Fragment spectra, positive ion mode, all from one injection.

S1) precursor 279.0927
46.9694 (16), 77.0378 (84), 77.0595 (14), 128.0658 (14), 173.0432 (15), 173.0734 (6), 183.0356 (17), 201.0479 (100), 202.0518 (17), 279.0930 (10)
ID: Not annotated. tR 0.7 min.

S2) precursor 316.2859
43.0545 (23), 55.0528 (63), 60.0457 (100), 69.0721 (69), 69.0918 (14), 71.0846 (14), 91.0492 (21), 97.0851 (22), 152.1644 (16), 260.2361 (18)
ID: Unknown. tR 0.9 min.

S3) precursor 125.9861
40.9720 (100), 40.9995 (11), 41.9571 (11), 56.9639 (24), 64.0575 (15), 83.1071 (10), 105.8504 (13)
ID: Reads as inorganic or metal-containing ion. (p = 0.80). tR 0.9 min.

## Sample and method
Study design: Weanling rodents were fed a zinc-deficient, zinc-sufficient control, or zinc-replenished diet, and esophageal epithelium metabolites were profiled. The study asks how zinc status changes esophagus metabolites. This run is a pooled quality control injection.
Run type: pooled QC
Method: Q-TOF LC-MS/MS positive mode
Title: Metabolomics Workbench ST000330 - GNPS - Effects of Zinc on GI tract metabolites (Part 1: Esophagus)
Keywords: Metabolomics Workbench, ST000330, Metabolomics
